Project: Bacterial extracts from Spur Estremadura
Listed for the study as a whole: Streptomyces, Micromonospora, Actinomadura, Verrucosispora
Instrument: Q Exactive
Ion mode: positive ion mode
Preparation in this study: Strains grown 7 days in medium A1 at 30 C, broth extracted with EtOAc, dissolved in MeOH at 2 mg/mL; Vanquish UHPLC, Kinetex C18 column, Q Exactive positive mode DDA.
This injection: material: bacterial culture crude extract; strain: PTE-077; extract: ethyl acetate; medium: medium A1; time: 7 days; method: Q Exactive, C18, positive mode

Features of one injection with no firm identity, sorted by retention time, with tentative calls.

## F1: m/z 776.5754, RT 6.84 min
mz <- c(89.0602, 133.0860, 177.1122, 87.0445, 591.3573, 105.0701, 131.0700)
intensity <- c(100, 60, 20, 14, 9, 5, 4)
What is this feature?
Tentative composition C38H82NO14+. Likely class: Organooxygen compounds.
Ranked candidates for C38H78O14 [M+NH4]+: CCCCCCCCCCCCOCCOCCOCCOCCOCCOCCOCCOCCOCCOCCOCCOCCOCCO (42%); not listed (58%)
Fragment ions: 591.3573 = C26H55O14+; 177.1122 = C8H17O4+; 133.0860 = C6H13O3+; 131.0700 = C6H11O3+; 105.0701 = C8H9+; 89.0602 = C4H9O2+; 87.0445 = C4H7O2+

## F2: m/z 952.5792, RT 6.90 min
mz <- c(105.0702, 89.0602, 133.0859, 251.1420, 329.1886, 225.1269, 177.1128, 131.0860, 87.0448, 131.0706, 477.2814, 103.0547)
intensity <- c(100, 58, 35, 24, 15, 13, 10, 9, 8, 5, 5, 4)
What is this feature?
Fragments with one fitting formula: 133.0859 C6H13O3+, 131.0860 C10H11+, 131.0706 C6H11O3+, 105.0702 C8H9+, 89.0602 C4H9O2+.

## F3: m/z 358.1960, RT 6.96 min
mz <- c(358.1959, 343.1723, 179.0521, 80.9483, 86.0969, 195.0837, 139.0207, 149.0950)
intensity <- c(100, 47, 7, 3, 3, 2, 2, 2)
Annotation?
Fragments with one fitting formula: 86.0969 C5H12N+. Formula candidates: C20H28N3OS+ (74% of fragment height).

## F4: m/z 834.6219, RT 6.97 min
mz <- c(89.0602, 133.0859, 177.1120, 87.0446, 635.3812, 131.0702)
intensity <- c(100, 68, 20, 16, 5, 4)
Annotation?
Fragments with one fitting formula: 133.0859 C6H13O3+, 89.0602 C4H9O2+.

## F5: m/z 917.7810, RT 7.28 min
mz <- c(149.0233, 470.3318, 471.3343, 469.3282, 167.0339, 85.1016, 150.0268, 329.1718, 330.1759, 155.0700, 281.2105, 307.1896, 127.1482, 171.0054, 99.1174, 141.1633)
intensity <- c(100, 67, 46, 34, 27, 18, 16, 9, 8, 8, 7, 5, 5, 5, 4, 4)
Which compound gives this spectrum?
Fragments with one fitting formula: 155.0700 C8H11O3+, 127.1482 C9H19+, 85.1016 C6H13+.

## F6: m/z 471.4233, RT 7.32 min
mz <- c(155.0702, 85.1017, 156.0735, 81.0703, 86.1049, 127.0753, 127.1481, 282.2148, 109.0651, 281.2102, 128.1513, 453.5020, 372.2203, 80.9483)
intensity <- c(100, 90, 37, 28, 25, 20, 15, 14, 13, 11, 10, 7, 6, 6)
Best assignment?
Tentatively bis(8-methylnonyl) cyclohexane-1,2-dicarboxylate, CC(C)CCCCCCCOC(=O)C1CCCCC1C(=O)OCCCCCCCC(C)C or a related isomer (C28H52O4, [M+NH4]+). Likely class: Fatty Acyls. The selected precursor is its M+1 isotope peak.

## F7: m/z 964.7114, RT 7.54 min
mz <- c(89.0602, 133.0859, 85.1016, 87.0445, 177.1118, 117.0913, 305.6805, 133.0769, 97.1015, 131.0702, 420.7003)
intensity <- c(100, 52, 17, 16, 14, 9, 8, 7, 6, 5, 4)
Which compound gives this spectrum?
Tentatively CCCCCCCCCCCCCCCCOCCOCCOCCOCCOCCOCCOCCOCCOCCOCCOCCOCCOCCOCCOCCOCCO or a related isomer (C48H98O17, [M+NH4]+). Likely class: Organooxygen compounds.
Ranked candidates for C48H98O17 [M+NH4]+: CCCCCCCCCCCCCCCCOCCOCCOCCOCCOCCOCCOCCOCCOCCOCCOCCOCCOCCOCCOCCOCCO (61%); not listed (39%)
Fragment ions: 177.1118 = C8H17O4+; 133.0859 = C6H13O3+; 131.0702 = C6H11O3+; 117.0913 = C6H13O2+; 97.1015 = C7H13+; 89.0602 = C4H9O2+; 87.0445 = C4H7O2+; 85.1016 = C6H13+

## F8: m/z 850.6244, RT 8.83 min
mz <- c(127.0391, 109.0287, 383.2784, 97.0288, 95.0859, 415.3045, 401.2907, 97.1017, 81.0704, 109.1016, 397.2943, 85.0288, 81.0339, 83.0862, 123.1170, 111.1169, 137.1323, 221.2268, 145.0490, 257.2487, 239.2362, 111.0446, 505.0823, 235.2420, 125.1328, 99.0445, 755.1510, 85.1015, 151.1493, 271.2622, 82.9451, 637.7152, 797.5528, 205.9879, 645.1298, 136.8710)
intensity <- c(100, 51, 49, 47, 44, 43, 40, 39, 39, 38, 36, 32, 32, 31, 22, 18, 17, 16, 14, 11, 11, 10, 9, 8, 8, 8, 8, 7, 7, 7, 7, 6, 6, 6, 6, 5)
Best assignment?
Fragments with one fitting formula: 137.1323 C10H17+, 127.0391 C6H7O3+, 125.1328 C9H17+, 123.1170 C9H15+, 111.1169 C8H15+, 109.1016 C8H13+, 109.0287 C6H5O2+, 99.0445 C5H7O2+, 97.1017 C7H13+, 97.0288 C5H5O2+, 95.0859 C7H11+, 85.1015 C6H13+, 85.0288 C4H5O2+, 81.0704 C6H9+, 81.0339 C5H5O+.

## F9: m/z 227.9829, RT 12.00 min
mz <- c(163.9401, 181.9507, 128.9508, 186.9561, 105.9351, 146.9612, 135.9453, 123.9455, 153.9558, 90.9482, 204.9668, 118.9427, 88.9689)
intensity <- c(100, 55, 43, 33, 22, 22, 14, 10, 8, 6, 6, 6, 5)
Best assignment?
Likely inorganic or metal-containing ion.
